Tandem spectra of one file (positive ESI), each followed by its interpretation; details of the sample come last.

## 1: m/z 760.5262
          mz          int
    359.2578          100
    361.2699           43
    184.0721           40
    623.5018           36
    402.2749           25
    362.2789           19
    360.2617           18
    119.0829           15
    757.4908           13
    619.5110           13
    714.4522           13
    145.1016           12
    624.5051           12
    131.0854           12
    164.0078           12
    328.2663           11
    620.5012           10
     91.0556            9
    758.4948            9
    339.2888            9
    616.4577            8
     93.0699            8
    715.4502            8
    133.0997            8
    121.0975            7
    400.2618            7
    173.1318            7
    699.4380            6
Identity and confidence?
Best ion formula, uncertain: C42H76NNaO7P+. This ion alone may not settle the call. (p = 0.67). Elutes at 10.7 min.
Peak assignments: 93.0699 C7H9+; 131.0854 C10H11+; 133.0997 C10H13+; 173.1318 C13H17+; 623.5018 C41H67O4+ (loss of CH9NNaO3P)

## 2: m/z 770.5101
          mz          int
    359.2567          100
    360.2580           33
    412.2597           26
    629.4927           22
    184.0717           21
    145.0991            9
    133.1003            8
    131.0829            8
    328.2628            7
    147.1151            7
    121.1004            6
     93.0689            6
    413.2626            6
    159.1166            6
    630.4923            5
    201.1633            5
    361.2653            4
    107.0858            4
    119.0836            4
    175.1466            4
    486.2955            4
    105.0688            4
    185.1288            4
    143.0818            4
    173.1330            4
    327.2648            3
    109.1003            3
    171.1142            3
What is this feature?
Best ion formula, uncertain: C45H73NO7P+. A better scan would help confirm this. (p = 0.61). Elutes at 10.0 min.
Peak assignments: 93.0689 C7H9+; 107.0858 C8H11+; 119.0836 C9H11+; 121.1004 C9H13+; 131.0829 C10H11+; 133.1003 C10H13+; 145.0991 C11H13+; 147.1151 C11H15+; 159.1166 C12H15+; 175.1466 C13H19+; 184.0717 C5H15NO4P+; 201.1633 C15H21+; 328.2628 C22H34NO+; 359.2567 C23H35O3+; 486.2955 C25H45NO6P+; 629.4927 C43H65O3+ (loss of C2H8NO4P); 630.4923 C39H69NO3P+ (loss of C6H4O4)

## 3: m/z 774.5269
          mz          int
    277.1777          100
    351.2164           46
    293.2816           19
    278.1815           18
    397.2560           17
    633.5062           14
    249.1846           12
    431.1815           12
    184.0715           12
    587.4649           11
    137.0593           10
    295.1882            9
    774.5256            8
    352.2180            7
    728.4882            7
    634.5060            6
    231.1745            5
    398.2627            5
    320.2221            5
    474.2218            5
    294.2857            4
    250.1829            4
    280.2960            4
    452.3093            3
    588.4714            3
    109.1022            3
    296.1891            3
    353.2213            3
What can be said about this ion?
Best ion formula, uncertain: C41H77NO10P+. A better scan would help confirm this. (p = 0.58). Elutes at 9.6 min.
Peak assignments: 137.0593 C8H9O2+; 184.0715 C5H15NO4P+; 231.1745 C16H23O+; 249.1846 C16H25O2+; 277.1777 C17H25O3+; 293.2816 C20H37O+; 295.1882 C17H27O4+; 397.2560 C22H37O6+; 431.1815 C20H32O8P+; 474.2218 C22H37NO8P+; 587.4649 C37H63O5+ (loss of C4H14NO5P); 633.5062 C39H69O6+ (loss of C2H8NO4P); 634.5060 C35H73NO6P+ (loss of C6H4O4); 774.5256 C41H77NO10P+ (precursor)

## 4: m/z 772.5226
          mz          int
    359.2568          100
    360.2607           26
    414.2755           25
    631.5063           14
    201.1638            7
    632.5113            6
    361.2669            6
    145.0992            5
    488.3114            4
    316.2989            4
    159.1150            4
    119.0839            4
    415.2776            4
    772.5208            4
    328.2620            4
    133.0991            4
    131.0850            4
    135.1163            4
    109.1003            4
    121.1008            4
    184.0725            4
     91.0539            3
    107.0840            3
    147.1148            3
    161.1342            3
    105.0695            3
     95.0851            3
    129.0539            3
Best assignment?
Likely the lipid PE O-40:9 (C45H74NO7P, [M+H]+). (p = 0.70). Elutes at 10.4 min.
Peak assignments: 119.0839 C9H11+; 133.0991 C10H13+; 145.0992 C11H13+; 159.1150 C12H15+; 201.1638 C15H21+; 316.2989 C22H38N+; 328.2620 C22H34NO+; 359.2568 C23H35O3+; 488.3114 C25H47NO6P+; 631.5063 C43H67O3+ (loss of C2H8NO4P); 772.5208 C45H75NO7P+ (precursor)

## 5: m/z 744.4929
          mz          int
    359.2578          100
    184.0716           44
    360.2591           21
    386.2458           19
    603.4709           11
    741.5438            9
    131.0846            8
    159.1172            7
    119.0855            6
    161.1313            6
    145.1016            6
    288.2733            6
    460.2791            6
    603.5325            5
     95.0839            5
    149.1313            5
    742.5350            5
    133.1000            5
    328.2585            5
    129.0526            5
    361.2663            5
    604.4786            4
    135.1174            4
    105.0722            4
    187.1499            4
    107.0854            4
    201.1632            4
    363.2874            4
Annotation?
Best ion formula, uncertain: C43H71NO7P+. Likely class: Glycerophospholipids. (p = 0.86). Elutes at 9.8 min.
Peak assignments: 95.0839 C7H11+; 119.0855 C9H11+; 129.0526 C6H9O3+; 131.0846 C10H11+; 133.1000 C10H13+; 149.1313 C11H17+; 161.1313 C12H17+; 184.0716 C5H15NO4P+; 328.2585 C22H34NO+; 386.2458 C27H32NO+; 460.2791 C23H43NO6P+; 603.4709 C41H63O3+ (loss of C2H8NO4P); 604.4786 C37H67NO3P+ (loss of C6H4O4)

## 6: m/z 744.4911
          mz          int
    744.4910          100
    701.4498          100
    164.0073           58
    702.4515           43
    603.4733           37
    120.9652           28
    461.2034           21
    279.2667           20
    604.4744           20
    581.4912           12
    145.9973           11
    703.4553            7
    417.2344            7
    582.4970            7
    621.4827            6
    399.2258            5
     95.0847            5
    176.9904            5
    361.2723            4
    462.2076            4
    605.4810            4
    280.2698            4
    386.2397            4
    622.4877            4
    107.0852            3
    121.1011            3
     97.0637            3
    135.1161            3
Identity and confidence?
Likely formula C41H72NO7P ([M+Na]+, ion C41H72NNaO7P+). Likely class: Glycerophospholipids. (p = 0.97). Elutes at 11.2 min.
Peak assignments: 95.0847 C7H11+; 145.9973 C2H6NNaO3P+; 164.0073 C2H8NNaO4P+; 176.9904 C3H7NaO5P+; 279.2667 C19H35O+; 361.2723 C23H37O3+; 461.2034 C23H35NaO6P+; 581.4912 C39H65O3+ (loss of C2H7NNaO4P); 701.4498 C39H67NaO7P+ (loss of C2H5N); 744.4910 C41H72NNaO7P+ (precursor)

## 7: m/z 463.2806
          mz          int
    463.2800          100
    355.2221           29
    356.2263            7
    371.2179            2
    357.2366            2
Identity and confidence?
Likely formula C28H40O4 ([M+Na]+, ion C28H40NaO4+). A better scan would help confirm this. (p = 0.70). Elutes at 9.0 min.
Chance of each structure for C28H40O4 [M+Na]+: Jiangxienone, CC(C)C(C)C=CC(C)C1CCC2C(=CC(=O)OC3(C)CCC=CC3=O)C(=O)CCC21C: 0.30; something else: 0.70

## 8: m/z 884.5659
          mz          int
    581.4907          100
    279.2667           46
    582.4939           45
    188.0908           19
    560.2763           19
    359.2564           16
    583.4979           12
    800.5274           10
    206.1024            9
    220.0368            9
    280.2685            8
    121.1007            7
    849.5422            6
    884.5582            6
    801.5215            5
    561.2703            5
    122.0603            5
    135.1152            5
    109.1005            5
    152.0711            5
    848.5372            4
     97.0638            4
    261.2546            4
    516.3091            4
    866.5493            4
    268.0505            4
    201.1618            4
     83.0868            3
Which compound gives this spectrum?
Likely formula C47H82NO12P ([M+H]+, ion C47H83NO12P+). (p = 0.78). Elutes at 10.3 min.
Chance of each structure for C47H82NO12P [M+H]+: CCC=CCC=CCC=CCC=CCC=CCCCC(=O)OC(COC=CCCCCCCCCCCCCCC)COP(=O)(O)OCCNCC1(O)OCC(O)C(O)C1O (in silico): 0.17; something else: 0.83
Peak assignments: 97.0638 C6H9O+; 109.1005 C8H13+; 121.1007 C9H13+; 122.0603 C7H8NO+; 135.1152 C10H15+; 188.0908 C8H14NO4+; 261.2546 C19H33+; 279.2667 C19H35O+; 359.2564 C23H35O3+; 560.2763 C23H47NO12P+; 801.5215 C43H78O11P+ (loss of C4H5NO); 848.5372 C47H79NO10P+ (loss of 2 H2O); 866.5493 C47H81NO11P+ (loss of H2O); 884.5582 C47H83NO12P+ (precursor)

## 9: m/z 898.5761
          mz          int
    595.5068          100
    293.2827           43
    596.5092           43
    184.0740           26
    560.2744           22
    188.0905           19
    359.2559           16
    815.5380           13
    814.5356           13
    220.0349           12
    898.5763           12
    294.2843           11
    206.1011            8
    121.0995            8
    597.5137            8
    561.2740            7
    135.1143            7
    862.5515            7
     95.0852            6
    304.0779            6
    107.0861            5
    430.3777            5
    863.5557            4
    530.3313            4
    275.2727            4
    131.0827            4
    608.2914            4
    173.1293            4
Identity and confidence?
Low-mass fragments fit 107.0861 C8H11+, 95.0852 C7H11+. Elutes at 10.6 min.

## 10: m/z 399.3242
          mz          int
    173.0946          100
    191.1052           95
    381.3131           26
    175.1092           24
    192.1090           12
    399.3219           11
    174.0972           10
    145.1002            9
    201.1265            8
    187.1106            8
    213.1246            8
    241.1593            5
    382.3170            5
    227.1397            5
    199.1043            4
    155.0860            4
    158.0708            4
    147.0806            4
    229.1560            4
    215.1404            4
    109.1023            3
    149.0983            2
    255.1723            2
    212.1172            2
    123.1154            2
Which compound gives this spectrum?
Likely formula C27H42O2 ([M+H]+, ion C27H43O2+). Likely class: Steroids and steroid derivatives. (p = 0.89). Elutes at 9.0 min.
Chance of each structure for C27H42O2 [M+H]+: CC(C)CCCC(C)C1CCC2C3=C(CCC21C)C1(C)CCC(O)CC1=CC3=O: 0.44; CC1=C(C=CC2=CCCC3(C)C2CCC3C(C)CCCC(C)C)CC(O)CC1=O: 0.06; something else: 0.50
Peak assignments: 145.1002 C11H13+; 173.0946 C12H13O+; 175.1092 C12H15O+; 187.1106 C13H15O+; 191.1052 C12H15O2+; 201.1265 C14H17O+ (loss of C13H26O); 213.1246 C15H17O+ (loss of C12H26O); 227.1397 C16H19O+ (loss of C11H24O); 381.3131 C27H41O+ (loss of H2O); 399.3219 C27H43O2+ (precursor)

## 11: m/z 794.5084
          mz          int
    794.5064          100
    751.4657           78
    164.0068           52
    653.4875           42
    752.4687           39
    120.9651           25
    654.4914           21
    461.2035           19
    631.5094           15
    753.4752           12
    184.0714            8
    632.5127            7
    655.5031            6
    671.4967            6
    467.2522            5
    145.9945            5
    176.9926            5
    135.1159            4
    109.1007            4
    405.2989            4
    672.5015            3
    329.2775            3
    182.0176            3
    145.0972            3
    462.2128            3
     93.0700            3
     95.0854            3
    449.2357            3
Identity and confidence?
Best ion formula, uncertain: C45H74NNaO7P+. Likely class: Glycerophospholipids. This ion alone may not settle the call. (p = 0.84). Elutes at 10.4 min.
Peak assignments: 109.1007 C8H13+; 135.1159 C10H15+; 164.0068 C2H8NNaO4P+; 329.2775 C21H38NaO+; 751.4657 C43H69NaO7P+ (loss of C2H5N); 794.5064 C45H74NNaO7P+ (precursor)

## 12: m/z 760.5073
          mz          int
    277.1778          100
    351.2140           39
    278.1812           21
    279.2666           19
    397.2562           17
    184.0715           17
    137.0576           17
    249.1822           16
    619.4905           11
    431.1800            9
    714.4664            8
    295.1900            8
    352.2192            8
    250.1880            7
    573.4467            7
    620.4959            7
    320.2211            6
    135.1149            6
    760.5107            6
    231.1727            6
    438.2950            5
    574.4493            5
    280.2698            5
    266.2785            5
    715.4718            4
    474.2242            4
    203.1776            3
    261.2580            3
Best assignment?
Best ion formula, uncertain: C40H75NO10P+. (p = 0.62). Elutes at 9.4 min.
Peak assignments: 135.1149 C10H15+; 137.0576 C8H9O2+; 184.0715 C5H15NO4P+; 231.1727 C16H23O+; 249.1822 C16H25O2+; 277.1778 C17H25O3+; 279.2666 C19H35O+; 320.2211 C19H30NO3+; 351.2140 C20H31O5+; 397.2562 C22H37O6+; 431.1800 C20H32O8P+; 438.2950 C21H45NO6P+; 573.4467 C36H61O5+ (loss of C4H14NO5P); 574.4493 C32H65NO5P+ (loss of C8H10O5); 619.4905 C38H67O6+ (loss of C2H8NO4P); 620.4959 C34H71NO6P+ (loss of C6H4O4); 714.4664 C38H69NO9P+ (loss of C2H6O); 760.5107 C40H75NO10P+ (precursor)

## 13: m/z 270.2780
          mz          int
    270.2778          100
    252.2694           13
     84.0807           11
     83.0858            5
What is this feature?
Likely formula C17H35NO ([M+H]+, ion C17H36NO+). (p = 0.80). Elutes at 9.5 min.
Peak assignments: 83.0858 C6H11+ (loss of C11H25NO); 84.0807 C5H10N+ (loss of C12H26O); 270.2778 C17H36NO+ (precursor)

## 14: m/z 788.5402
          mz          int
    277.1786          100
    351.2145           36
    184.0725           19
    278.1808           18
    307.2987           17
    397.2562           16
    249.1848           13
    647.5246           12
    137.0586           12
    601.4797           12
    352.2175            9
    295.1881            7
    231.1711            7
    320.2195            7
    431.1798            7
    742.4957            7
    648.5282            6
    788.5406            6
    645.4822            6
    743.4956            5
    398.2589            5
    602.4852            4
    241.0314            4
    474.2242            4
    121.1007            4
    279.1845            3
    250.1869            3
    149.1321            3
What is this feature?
Best ion formula, uncertain: C42H79NO10P+. (p = 0.54). Elutes at 10.0 min.
Peak assignments: 137.0586 C8H9O2+; 231.1711 C16H23O+; 241.0314 C10H9O7+; 249.1848 C16H25O2+; 277.1786 C17H25O3+; 295.1881 C17H27O4+; 307.2987 C21H39O+; 320.2195 C19H30NO3+; 351.2145 C20H31O5+; 397.2562 C22H37O6+; 601.4797 C38H65O5+ (loss of C4H14NO5P); 742.4957 C40H73NO9P+ (loss of C2H6O); 788.5406 C42H79NO10P+ (precursor)

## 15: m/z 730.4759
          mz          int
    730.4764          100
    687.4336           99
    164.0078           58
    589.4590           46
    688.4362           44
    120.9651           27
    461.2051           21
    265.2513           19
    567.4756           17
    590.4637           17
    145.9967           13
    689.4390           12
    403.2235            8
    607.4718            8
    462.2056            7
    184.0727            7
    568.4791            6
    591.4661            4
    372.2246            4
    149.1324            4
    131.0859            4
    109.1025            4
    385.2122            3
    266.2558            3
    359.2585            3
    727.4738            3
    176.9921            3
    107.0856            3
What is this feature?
Best ion formula, uncertain: C40H70NNaO7P+. Likely class: Glycerophospholipids. (p = 0.89). Elutes at 10.3 min.
Peak assignments: 145.9967 C2H6NNaO3P+; 265.2513 C18H33O+; 461.2051 C23H35NaO6P+; 567.4756 C38H63O3+ (loss of C2H7NNaO4P); 687.4336 C38H65NaO7P+ (loss of C2H5N); 730.4764 C40H70NNaO7P+ (precursor)

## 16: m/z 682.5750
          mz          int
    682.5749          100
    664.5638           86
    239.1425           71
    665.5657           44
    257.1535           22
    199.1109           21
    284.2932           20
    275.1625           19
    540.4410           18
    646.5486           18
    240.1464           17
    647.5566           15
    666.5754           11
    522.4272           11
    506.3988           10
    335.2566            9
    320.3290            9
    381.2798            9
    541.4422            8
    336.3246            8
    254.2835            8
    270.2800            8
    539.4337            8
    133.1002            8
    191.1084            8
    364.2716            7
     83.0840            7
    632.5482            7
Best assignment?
Losses from the precursor: H2O to 664.5638, 2 H2O to 646.5486. Low-mass fragments fit 133.1002 C10H13+, 83.0840 C6H11+. Elutes at 11.0 min.

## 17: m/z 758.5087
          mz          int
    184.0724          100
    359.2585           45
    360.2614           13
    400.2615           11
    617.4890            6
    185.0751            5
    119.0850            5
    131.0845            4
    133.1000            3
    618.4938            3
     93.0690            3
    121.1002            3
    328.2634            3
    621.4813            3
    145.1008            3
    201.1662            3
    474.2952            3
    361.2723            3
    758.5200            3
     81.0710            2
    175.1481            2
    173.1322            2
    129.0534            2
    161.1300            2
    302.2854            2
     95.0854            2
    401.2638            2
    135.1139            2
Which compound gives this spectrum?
Best ion formula, uncertain: C44H73NO7P+. (p = 0.81). Elutes at 10.1 min.
Peak assignments: 119.0850 C9H11+; 400.2615 C28H34NO+; 617.4890 C42H65O3+ (loss of C2H8NO4P)

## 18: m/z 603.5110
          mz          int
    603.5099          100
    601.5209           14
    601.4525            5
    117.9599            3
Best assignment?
Best ion formula, uncertain: C39H69O4+. The selected precursor is its M+2 isotope peak. Elutes at 11.5 min.

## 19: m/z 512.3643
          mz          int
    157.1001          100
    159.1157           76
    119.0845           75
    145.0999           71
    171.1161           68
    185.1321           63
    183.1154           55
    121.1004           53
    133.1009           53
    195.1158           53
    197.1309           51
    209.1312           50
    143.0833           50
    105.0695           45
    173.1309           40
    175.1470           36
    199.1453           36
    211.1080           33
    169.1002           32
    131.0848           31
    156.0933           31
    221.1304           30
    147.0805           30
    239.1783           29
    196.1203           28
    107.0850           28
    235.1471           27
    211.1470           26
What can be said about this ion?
Low-mass fragments fit 171.1161 C13H15+, 169.1002 C13H13+, 159.1157 C12H15+, 157.1001 C12H13+, 145.0999 C11H13+, 133.1009 C10H13+, 131.0848 C10H11+, 121.1004 C9H13+, 119.0845 C9H11+, 107.0850 C8H11+, 105.0695 C8H9+. Elutes at 11.1 min.

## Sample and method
Source given for the study: food metagenome
Acquired on: maXis
Study design: Global FoodOmics survey of thousands of food and beverage samples, ethanol-extracted and profiled by untargeted LC-MS/MS. It includes a cider fermentation time series of apple juice and skin sampled over fermentation days across orchards and apple varieties.
Sample: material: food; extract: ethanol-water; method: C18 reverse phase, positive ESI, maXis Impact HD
Title: GFOP - Food - Plate1-26;28
Keywords: Food, Global FoodOmics, GFOP, Beverage
